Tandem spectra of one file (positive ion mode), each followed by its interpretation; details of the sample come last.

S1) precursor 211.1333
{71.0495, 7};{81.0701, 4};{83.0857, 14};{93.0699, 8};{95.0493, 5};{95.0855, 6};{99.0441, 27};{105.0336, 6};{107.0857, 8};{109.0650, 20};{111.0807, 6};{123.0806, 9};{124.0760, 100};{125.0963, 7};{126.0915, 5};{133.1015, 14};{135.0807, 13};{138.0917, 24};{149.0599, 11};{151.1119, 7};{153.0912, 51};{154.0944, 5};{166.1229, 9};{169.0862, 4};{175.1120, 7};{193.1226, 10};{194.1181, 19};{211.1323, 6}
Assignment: C12H19O3+; most likely C12H18O3 as [M+H]+. No structure assigned. Confidence 0.91. tR 151 s.
Assigned peaks: 211.1323 = precursor | 193.1226 = C12H17O2+ loss of H2O | 175.1120 = C12H15O+ loss of 2 H2O | 169.0862 = C9H13O3+ loss of C3H6 | 153.0912 = C9H13O2+ loss of C3H6O | 151.1119 = C10H15O+ loss of C2H4O2 | 149.0599 = C9H9O2+ loss of C3H10O | 135.0807 = C9H11O+ loss of C3H8O2 | 133.1015 = C10H13+ loss of C2H6O3 | 125.0963 = C8H13O+ loss of C4H6O2 | 123.0806 = C8H11O+ loss of C4H8O2 | 111.0807 = C7H11O+ | 109.0650 = C7H9O+ | 107.0857 = C8H11+ | 105.0336 = C7H5O+ | 99.0441 = C5H7O2+ | 95.0855 = C7H11+ | 95.0493 = C6H7O+ | 93.0699 = C7H9+ | 83.0857 = C6H11+ | 81.0701 = C6H9+ | 71.0495 = C4H7O+

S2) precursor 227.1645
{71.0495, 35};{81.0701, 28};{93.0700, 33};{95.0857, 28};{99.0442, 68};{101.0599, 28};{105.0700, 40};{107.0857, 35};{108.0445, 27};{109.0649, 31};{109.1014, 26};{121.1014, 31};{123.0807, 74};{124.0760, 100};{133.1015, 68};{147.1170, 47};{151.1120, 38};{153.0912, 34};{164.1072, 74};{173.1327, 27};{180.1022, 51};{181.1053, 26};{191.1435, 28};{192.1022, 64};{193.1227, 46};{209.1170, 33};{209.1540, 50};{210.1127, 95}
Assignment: Losses from the precursor: H2O to 209.1540, 2 H2O to 191.1435, 3 H2O to 173.1327. Fragments with one fitting formula: 151.1120 C10H15O+, 123.0807 C8H11O+, 121.1014 C9H13+, 109.1014 C8H13+, 109.0649 C7H9O+, 107.0857 C8H11+, 101.0599 C5H9O2+, 99.0442 C5H7O2+, 95.0857 C7H11+, 93.0700 C7H9+, 81.0701 C6H9+, 71.0495 C4H7O+. tR 154 s.

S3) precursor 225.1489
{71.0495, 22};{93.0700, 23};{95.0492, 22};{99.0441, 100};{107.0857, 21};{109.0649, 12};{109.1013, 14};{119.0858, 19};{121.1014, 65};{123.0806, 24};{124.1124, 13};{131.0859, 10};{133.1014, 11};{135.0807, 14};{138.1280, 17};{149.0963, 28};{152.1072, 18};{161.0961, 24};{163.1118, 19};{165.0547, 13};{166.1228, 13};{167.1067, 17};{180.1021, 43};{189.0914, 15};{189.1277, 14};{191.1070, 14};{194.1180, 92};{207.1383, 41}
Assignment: C13H21O3+; most likely C13H20O3 as [M+H]+. No structure assigned. Confidence 0.83. tR 158 s.
Assigned peaks: 207.1383 = C13H19O2+ loss of H2O | 191.1070 = C12H15O2+ loss of CH6O | 189.1277 = C13H17O+ loss of 2 H2O | 167.1067 = C10H15O2+ loss of C3H6O | 163.1118 = C11H15O+ loss of C2H6O2 | 161.0961 = C11H13O+ loss of C2H8O2 | 149.0963 = C10H13O+ loss of C3H8O2 | 135.0807 = C9H11O+ loss of C4H10O2 | 133.1014 = C10H13+ loss of C3H8O3 | 131.0859 = C10H11+ loss of C3H10O3 | 123.0806 = C8H11O+ | 121.1014 = C9H13+ | 119.0858 = C9H11+ | 109.1013 = C8H13+ | 109.0649 = C7H9O+ | 107.0857 = C8H11+ | 99.0441 = C5H7O2+ | 95.0492 = C6H7O+ | 93.0700 = C7H9+ | 71.0495 = C4H7O+

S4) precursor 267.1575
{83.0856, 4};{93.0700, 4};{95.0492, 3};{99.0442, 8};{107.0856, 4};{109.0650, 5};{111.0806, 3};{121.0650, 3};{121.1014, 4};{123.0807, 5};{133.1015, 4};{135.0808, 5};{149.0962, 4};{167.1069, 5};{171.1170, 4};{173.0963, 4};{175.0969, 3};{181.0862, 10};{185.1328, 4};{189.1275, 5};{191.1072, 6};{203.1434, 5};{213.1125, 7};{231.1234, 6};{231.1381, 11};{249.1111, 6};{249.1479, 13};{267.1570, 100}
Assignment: C13H24NaO4+; most likely C13H24O4 as [M+Na]+. No structure assigned. A better scan would help confirm this. Confidence 0.73. tR 159 s.
Assigned peaks: 267.1570 = precursor | 189.1275 = C13H17O+ loss of H7NaO3 | 175.0969 = C8H15O4+ loss of C5H9Na | 171.1170 = C13H15+ loss of H9NaO4 | 167.1069 = C10H15O2+ | 149.0962 = C10H13O+ | 135.0808 = C9H11O+ | 133.1015 = C10H13+ | 123.0807 = C8H11O+ | 121.1014 = C9H13+ | 121.0650 = C8H9O+ | 111.0806 = C7H11O+ | 109.0650 = C7H9O+ | 107.0856 = C8H11+ | 99.0442 = C5H7O2+ | 95.0492 = C6H7O+ | 93.0700 = C7H9+ | 83.0856 = C6H11+

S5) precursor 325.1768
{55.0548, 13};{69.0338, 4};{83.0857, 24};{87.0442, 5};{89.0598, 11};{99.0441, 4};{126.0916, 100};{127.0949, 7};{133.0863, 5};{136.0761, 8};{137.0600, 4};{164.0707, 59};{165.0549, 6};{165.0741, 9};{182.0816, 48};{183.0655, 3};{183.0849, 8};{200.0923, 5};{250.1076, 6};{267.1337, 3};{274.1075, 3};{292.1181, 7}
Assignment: Tentative composition C16H25N2O5+. Confidence 0.58. tR 165 s.
Assigned peaks: 250.1076 = C13H16NO4+ loss of C3H9NO | 200.0923 = C9H14NO4+ | 182.0816 = C9H12NO3+ | 165.0549 = C9H9O3+ | 164.0707 = C9H10NO2+ | 136.0761 = C8H10NO+ | 133.0863 = C6H13O3+ | 126.0916 = C7H12NO+ | 89.0598 = C4H9O2+ | 87.0442 = C4H7O2+ | 83.0857 = C6H11+ | 55.0548 = C4H7+

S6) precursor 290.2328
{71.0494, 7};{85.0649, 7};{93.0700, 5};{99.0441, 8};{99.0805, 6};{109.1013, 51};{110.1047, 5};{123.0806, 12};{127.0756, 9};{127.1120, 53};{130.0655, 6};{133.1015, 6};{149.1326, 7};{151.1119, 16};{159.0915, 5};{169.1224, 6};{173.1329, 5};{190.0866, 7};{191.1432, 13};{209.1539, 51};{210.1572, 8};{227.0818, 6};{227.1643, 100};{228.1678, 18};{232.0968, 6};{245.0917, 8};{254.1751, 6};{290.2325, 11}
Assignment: C15H32NO4+; most likely C15H28O4 as [M+NH4]+. No structure assigned. Confidence 0.84. tR 169 s.
Assigned peaks: 290.2325 = precursor | 227.1643 = C13H23O3+ loss of C2H9NO | 209.1539 = C13H21O2+ loss of C2H11NO2 | 191.1432 = C13H19O+ loss of C2H13NO3 | 173.1329 = C13H17+ | 151.1119 = C10H15O+ | 149.1326 = C11H17+ | 133.1015 = C10H13+ | 127.1120 = C8H15O+ | 127.0756 = C7H11O2+ | 123.0806 = C8H11O+ | 109.1013 = C8H13+ | 99.0805 = C6H11O+ | 99.0441 = C5H7O2+ | 93.0700 = C7H9+ | 85.0649 = C5H9O+ | 71.0494 = C4H7O+

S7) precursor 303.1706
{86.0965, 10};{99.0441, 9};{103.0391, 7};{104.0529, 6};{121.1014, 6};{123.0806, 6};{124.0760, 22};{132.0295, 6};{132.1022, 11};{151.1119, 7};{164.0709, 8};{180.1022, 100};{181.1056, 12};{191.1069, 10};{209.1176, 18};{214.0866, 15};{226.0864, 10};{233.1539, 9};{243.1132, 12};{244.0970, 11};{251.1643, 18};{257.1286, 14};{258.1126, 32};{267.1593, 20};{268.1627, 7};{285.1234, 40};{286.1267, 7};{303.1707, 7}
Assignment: Losses from the precursor: C2H7N to 258.1126, C2H6O to 257.1286, C3H9N to 244.0970. Fragments with one fitting formula: 151.1119 C10H15O+, 132.1022 C6H14NO2+, 124.0760 C7H10NO+, 123.0806 C8H11O+, 121.1014 C9H13+, 103.0391 C4H7O3+, 99.0441 C5H7O2+, 86.0965 C5H12N+. tR 178 s.

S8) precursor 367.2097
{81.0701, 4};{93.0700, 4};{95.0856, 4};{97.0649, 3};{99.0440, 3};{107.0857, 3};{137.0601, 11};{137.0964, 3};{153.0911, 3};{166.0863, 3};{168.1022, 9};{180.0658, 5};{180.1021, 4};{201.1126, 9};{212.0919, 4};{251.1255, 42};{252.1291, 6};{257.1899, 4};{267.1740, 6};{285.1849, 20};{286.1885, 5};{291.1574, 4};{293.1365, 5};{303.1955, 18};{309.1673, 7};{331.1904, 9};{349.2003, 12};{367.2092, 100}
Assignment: Tentative composition C18H32NaO6+. A better scan would help confirm this. Confidence 0.75. tR 191 s.
Assigned peaks: 367.2092 = precursor | 349.2003 = C18H30NaO5+ loss of H2O | 309.1673 = C15H26NaO5+ loss of C3H6O | 293.1365 = C14H22NaO5+ loss of C4H10O | 291.1574 = C15H24NaO4+ loss of C3H8O2 | 251.1255 = C12H20NaO4+ | 201.1126 = C10H17O4+ | 153.0911 = C9H13O2+ | 137.0964 = C9H13O+ | 137.0601 = C8H9O2+ | 107.0857 = C8H11+ | 99.0440 = C5H7O2+ | 97.0649 = C6H9O+ | 95.0856 = C7H11+ | 93.0700 = C7H9+ | 81.0701 = C6H9+

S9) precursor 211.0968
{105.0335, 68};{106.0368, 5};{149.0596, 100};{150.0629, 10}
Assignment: Tentatively 2-(2-Hydroxyethoxy)ethyl benzoate, O=C(OCCOCCO)c1ccccc1 or a related isomer (C11H14O4, [M+H]+). Confidence 0.52. tR 192 s.
Chance of each structure for C11H14O4 [M+H]+: 2-(2-Hydroxyethoxy)ethyl benzoate, O=C(OCCOCCO)c1ccccc1 (0.44) | something else (0.56)
Assigned peaks: 149.0596 = C9H9O2+ loss of C2H6O2 | 105.0335 = C7H5O+

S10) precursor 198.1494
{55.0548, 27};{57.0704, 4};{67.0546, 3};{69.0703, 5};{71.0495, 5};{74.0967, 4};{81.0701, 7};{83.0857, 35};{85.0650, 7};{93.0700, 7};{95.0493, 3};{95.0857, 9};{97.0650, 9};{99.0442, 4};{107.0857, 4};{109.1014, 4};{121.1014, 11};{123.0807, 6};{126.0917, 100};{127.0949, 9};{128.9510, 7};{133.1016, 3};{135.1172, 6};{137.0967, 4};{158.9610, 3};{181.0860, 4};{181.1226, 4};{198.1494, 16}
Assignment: Tentative composition C11H20NO2+. Confidence 0.66. tR 198 s.
Assigned peaks: 198.1494 = precursor | 137.0967 = C9H13O+ loss of C2H7NO | 135.1172 = C10H15+ loss of CH5NO2 | 126.0917 = C7H12NO+ loss of C4H8O | 123.0807 = C8H11O+ loss of C3H9NO | 121.1014 = C9H13+ loss of C2H7NO2 | 107.0857 = C8H11+ loss of C3H9NO2 | 97.0650 = C6H9O+ | 95.0857 = C7H11+ | 93.0700 = C7H9+ | 85.0650 = C5H9O+ | 83.0857 = C6H11+ | 81.0701 = C6H9+ | 71.0495 = C4H7O+ | 69.0703 = C5H9+ | 57.0704 = C4H9+ | 55.0548 = C4H7+

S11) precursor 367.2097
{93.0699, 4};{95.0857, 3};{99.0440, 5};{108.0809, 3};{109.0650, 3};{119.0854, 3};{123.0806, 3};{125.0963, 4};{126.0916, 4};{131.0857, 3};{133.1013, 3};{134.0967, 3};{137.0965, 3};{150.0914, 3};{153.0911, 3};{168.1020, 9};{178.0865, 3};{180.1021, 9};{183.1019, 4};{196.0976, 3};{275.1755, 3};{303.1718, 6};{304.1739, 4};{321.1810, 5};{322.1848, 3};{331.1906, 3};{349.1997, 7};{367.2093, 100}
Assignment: Losses from the precursor: H2O to 349.1997. Fragments with one fitting formula: 150.0914 C9H12NO+, 137.0965 C9H13O+, 134.0967 C9H12N+, 133.1013 C10H13+, 131.0857 C10H11+, 126.0916 C7H12NO+, 125.0963 C8H13O+, 123.0806 C8H11O+, 119.0854 C9H11+, 109.0650 C7H9O+, 108.0809 C7H10N+, 99.0440 C5H7O2+, 95.0857 C7H11+, 93.0699 C7H9+. tR 201 s.

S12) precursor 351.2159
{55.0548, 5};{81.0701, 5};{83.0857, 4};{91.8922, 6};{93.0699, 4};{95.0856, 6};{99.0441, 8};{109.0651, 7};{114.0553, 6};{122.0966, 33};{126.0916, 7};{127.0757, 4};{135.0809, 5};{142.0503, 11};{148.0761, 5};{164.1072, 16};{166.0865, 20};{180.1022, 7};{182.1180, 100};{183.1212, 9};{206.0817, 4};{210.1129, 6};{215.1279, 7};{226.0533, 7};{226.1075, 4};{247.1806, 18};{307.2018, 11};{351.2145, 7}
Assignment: Tentative composition C20H31O5+. A better scan would help confirm this. Much of the strong signal is not assigned to this ion. tR 203 s.

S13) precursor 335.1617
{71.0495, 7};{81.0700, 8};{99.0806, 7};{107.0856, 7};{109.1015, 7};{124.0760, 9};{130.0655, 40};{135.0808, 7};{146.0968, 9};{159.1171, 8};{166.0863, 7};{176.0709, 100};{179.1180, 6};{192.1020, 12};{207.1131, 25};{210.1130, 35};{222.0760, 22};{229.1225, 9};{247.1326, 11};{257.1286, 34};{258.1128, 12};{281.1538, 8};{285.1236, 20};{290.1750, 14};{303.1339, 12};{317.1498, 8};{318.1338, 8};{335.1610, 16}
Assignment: Tentative formulas, best first: C17H23N2O5+ (score 0.69, explains 92%). If right, neutral C17H22N2O5, [M+H]+. Under C17H23N2O5+: fragment formulas: 318.1338 C17H20NO5+, 317.1498 C17H21N2O4+, 303.1339 C16H19N2O4+, 285.1236 C16H17N2O3+, 258.1128 C15H16NO3+, 257.1286 C15H17N2O2+, 247.1326 C15H19O3+, 229.1225 C15H17O2+, 222.0760 C11H12NO4+, 210.1130 C11H16NO3+, 207.1131 C11H15N2O2+, 192.1020 C11H14NO2+, 179.1180 C10H15N2O+, 176.0709 C10H10NO2+, 166.0863 C9H12NO2+, 159.1171 C12H15+, 146.0968 C10H12N+, 135.0808 C9H11O+, 130.0655 C9H8N+, 124.0760 C7H10NO+, 109.1015 C8H13+, 107.0856 C8H11+, 99.0806 C6H11O+, 81.0700 C6H9+, 71.0495 C4H7O+. tR 207 s.

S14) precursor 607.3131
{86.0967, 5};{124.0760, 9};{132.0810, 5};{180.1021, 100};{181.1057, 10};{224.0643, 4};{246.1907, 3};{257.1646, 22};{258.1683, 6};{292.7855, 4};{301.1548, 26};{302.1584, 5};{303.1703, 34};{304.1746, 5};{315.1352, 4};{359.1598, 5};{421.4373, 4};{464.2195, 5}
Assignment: C33H43N4O7+; most likely C33H42N4O7 as [M+H]+. No structure assigned. Confidence 0.85. tR 208 s.
Assigned peaks: 464.2195 = C26H30N3O5+ | 359.1598 = C19H23N2O5+ | 315.1352 = C17H19N2O4+ | 303.1703 = C17H23N2O3+ | 301.1548 = C17H21N2O3+ | 257.1646 = C16H21N2O+ | 180.1021 = C10H14NO2+ | 132.0810 = C9H10N+ | 124.0760 = C7H10NO+ | 86.0967 = C5H12N+

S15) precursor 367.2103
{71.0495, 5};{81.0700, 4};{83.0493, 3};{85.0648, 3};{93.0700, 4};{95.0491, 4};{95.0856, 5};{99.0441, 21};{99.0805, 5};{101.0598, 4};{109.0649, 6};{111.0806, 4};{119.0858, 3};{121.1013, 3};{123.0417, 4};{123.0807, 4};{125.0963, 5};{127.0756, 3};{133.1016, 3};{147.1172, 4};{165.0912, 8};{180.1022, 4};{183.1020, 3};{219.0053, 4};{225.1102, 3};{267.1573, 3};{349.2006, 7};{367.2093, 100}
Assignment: Tentative composition C18H32NaO6+. Confidence 0.64. tR 212 s.
Assigned peaks: 367.2093 = precursor | 267.1573 = C13H24NaO4+ | 225.1102 = C10H18NaO4+ | 183.1020 = C10H15O3+ | 165.0912 = C10H13O2+ | 147.1172 = C11H15+ | 133.1016 = C10H13+ | 127.0756 = C7H11O2+ | 125.0963 = C8H13O+ | 123.0807 = C8H11O+ | 123.0417 = C5H8NaO2+ | 121.1013 = C9H13+ | 119.0858 = C9H11+ | 111.0806 = C7H11O+ | 109.0649 = C7H9O+ | 101.0598 = C5H9O2+ | 99.0805 = C6H11O+ | 99.0441 = C5H7O2+ | 95.0856 = C7H11+ | 95.0491 = C6H7O+ | 93.0700 = C7H9+ | 85.0648 = C5H9O+ | 83.0493 = C5H7O+ | 81.0700 = C6H9+ | 71.0495 = C4H7O+

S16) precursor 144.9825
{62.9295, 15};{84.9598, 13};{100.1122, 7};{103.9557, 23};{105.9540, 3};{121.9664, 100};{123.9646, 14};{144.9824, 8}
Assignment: Likely inorganic or metal-containing ion. Confidence 0.80. tR 212 s.

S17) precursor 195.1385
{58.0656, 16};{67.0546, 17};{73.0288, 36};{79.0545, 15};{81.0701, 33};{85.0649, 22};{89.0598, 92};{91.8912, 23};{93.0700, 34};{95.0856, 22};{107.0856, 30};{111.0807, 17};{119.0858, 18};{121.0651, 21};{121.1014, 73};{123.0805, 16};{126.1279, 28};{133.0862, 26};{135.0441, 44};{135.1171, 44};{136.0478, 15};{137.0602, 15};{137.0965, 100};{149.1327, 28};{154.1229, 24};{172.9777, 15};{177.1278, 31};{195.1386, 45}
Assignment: Losses from the precursor: H2O to 177.1278, CH2O2 to 149.1327, C2H4O2 to 135.1171. Fragments with one fitting formula: 154.1229 C9H16NO+, 149.1327 C11H17+, 137.0965 C9H13O+, 137.0602 C8H9O2+, 135.1171 C10H15+, 126.1279 C8H16N+, 123.0805 C8H11O+, 121.1014 C9H13+, 121.0651 C8H9O+, 119.0858 C9H11+, 111.0807 C7H11O+, 107.0856 C8H11+, 95.0856 C7H11+, 93.0700 C7H9+, 89.0598 C4H9O2+, 85.0649 C5H9O+, 81.0701 C6H9+, 79.0545 C6H7+, 73.0288 C3H5O2+, 67.0546 C5H7+, 58.0656 C3H8N+. tR 217 s.

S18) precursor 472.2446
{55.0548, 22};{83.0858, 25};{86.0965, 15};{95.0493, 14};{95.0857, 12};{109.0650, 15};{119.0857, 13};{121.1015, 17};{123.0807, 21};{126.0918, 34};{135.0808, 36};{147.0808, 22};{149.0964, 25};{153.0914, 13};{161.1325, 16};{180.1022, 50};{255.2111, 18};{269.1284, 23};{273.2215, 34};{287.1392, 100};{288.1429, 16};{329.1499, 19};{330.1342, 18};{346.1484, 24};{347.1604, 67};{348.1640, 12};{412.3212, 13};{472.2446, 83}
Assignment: Tentative composition C25H34N3O6+. Confidence 0.59. tR 218 s.
Assigned peaks: 472.2446 = precursor | 347.1604 = C18H23N2O5+ | 330.1342 = C18H20NO5+ | 329.1499 = C18H21N2O4+ | 287.1392 = C16H19N2O3+ | 273.2215 = C19H29O+ | 269.1284 = C16H17N2O2+ | 255.2111 = C19H27+ | 180.1022 = C10H14NO2+ | 161.1325 = C12H17+ | 153.0914 = C9H13O2+ | 149.0964 = C10H13O+ | 147.0808 = C10H11O+ | 135.0808 = C9H11O+ | 126.0918 = C7H12NO+ | 123.0807 = C8H11O+ | 121.1015 = C9H13+ | 119.0857 = C9H11+ | 109.0650 = C7H9O+ | 95.0857 = C7H11+ | 95.0493 = C6H7O+ | 86.0965 = C5H12N+ | 83.0858 = C6H11+ | 55.0548 = C4H7+

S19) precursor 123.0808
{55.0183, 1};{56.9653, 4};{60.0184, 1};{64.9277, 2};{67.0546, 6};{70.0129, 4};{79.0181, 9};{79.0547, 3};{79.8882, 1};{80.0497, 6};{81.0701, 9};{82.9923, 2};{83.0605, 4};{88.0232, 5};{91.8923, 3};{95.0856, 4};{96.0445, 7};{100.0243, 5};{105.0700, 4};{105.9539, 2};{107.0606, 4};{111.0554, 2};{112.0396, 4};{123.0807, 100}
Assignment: C8H11O+; most likely C8H10O as [M+H]+. No structure assigned. tR 219 s.

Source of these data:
Organism: Homo sapiens
MS platform: Q Exactive
Study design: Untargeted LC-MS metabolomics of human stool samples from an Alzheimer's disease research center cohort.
Material: stool
Title: U19 Stanford ADRC Samples
Keywords: metabolomics, stool samples
